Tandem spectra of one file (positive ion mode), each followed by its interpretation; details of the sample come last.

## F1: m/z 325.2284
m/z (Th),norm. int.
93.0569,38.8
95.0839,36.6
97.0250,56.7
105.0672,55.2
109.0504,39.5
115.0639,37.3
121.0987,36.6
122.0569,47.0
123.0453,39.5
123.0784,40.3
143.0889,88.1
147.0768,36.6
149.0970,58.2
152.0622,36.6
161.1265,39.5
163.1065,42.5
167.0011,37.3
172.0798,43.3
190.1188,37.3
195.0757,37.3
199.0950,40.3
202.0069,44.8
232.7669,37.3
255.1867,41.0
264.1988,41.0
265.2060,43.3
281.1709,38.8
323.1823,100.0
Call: Tentative composition C21H29N2O+. Some main peaks are unassigned, so the spectrum may be mixed. Elutes at 3.5 min.

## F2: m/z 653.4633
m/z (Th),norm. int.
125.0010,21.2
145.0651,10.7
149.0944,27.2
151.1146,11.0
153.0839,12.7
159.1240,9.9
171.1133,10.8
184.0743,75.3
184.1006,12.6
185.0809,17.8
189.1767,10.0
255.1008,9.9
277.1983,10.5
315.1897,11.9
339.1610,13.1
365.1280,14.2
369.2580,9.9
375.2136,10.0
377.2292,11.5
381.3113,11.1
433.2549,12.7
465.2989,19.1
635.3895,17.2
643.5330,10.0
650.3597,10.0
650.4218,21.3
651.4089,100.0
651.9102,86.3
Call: Tentative composition C36H66N2O6P+. Elutes at 6.0 min.

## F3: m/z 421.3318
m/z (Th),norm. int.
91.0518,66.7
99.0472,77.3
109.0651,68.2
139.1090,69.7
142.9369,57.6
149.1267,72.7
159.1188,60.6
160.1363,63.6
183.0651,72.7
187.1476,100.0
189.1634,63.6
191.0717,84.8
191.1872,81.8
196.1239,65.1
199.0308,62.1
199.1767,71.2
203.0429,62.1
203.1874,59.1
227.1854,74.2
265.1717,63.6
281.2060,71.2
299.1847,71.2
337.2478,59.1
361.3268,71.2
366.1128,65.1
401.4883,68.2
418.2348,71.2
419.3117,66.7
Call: Tentative composition C26H45O4+. Elutes at 7.2 min.

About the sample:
Source given for the study: LapTop
Acquired on: maXis
Study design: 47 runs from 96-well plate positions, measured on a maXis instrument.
Study: LapTop v2
